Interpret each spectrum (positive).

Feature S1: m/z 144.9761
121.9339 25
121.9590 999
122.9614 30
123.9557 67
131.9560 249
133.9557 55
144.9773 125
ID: Reads as inorganic or metal-containing ion. RT = 9.8 min

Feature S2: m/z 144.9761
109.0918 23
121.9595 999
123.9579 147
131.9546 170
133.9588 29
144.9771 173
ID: Reads as inorganic or metal-containing ion. RT = 9.8 min

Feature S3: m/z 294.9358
90.9677 999 C2H3S2+
104.9828 90 C3H5S2+
129.0639 81
158.9583 248
159.9664 81
181.9412 111
185.1733 184
193.0921 73
213.1043 77
226.9448 295
ID: Ion formula probably C6H8NaO6S3+. This ion alone may not settle the call. RT = 9.9 min

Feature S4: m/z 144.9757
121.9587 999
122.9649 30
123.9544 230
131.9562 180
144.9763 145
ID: Reads as inorganic or metal-containing ion. RT = 9.7 min

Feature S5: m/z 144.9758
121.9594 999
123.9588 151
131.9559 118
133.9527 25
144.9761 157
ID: Reads as inorganic or metal-containing ion. RT = 9.7 min

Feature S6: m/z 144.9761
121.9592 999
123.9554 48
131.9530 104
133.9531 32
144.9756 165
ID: Reads as inorganic or metal-containing ion. RT = 9.6 min

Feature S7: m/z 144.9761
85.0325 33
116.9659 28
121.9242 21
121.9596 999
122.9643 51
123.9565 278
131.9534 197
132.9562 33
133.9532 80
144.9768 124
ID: Reads as inorganic or metal-containing ion. RT = 9.7 min

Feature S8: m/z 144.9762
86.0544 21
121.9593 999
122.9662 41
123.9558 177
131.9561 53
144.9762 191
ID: Reads as inorganic or metal-containing ion. RT = 9.8 min

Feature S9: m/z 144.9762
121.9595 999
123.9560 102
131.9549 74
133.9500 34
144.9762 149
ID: Reads as inorganic or metal-containing ion. RT = 9.8 min

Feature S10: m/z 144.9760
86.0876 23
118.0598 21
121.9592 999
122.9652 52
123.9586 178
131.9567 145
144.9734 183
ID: Reads as inorganic or metal-containing ion. This scan alone may not settle the call. RT = 9.7 min

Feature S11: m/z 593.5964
309.3216 135
310.3076 999 C20H40NO+
311.3081 176
327.3355 217 C20H43N2O+
327.3683 45
328.3329 88
329.3425 39
593.5972 258 precursor
ID: Ion formula probably C38H77N2O2+. This spectrum alone may not be enough to confirm it. RT = 9.7 min.
Ranked candidates for C38H76N2O2 [M+H]+: 39% CCCCCCCCCCCCCCCCCC(=O)NCCNC(=O)CCCCCCCCCCCCCCCCC | 61% not listed

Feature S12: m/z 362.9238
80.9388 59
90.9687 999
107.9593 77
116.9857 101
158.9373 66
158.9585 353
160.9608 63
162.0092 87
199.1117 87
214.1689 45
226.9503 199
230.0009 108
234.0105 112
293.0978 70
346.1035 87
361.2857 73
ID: Reads as inorganic or metal-containing ion. This scan alone may not settle the call. RT = 9.9 min

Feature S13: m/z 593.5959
97.0909 25
275.1901 21
282.2794 40 C18H36NO+
309.3242 230 C20H41N2+
310.3076 999 C20H40NO+
311.3127 191
327.3340 327 C20H43N2O+
328.3372 87
337.3252 21
590.3827 25
593.5993 417 precursor
ID: Ion formula probably C38H77N2O2+. This spectrum alone may not be enough to confirm it. RT = 9.7 min.
Ranked candidates for C38H76N2O2 [M+H]+: 45% CCCCCCCCCCCCCCCCCC(=O)NCCNC(=O)CCCCCCCCCCCCCCCCC | 3% N-(2-aminoethyl)-N-octadecanoyloctadecanamide, CCCCCCCCCCCCCCCCCC(=O)N(CCN)C(=O)CCCCCCCCCCCCCCCCC | 52% not listed

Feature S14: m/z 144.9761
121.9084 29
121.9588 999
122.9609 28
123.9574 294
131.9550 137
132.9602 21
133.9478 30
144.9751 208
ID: Reads as inorganic or metal-containing ion. RT = 9.8 min

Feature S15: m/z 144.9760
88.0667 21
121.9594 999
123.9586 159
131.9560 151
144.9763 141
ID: Reads as inorganic or metal-containing ion. RT = 9.8 min

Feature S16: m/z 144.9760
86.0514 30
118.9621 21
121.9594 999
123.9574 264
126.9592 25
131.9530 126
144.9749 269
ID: Reads as inorganic or metal-containing ion. RT = 9.8 min

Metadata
Organism listed for the study: Homo sapiens
MS platform: maXis
Setting: aerobic
Medium: tryptic soy broth
Method: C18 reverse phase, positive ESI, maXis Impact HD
Material: culture supernatant
Extract: SPE, 100% methanol elution
Strain: Escherichia coli MS 145-7
Study: HMP cultures full set
Repository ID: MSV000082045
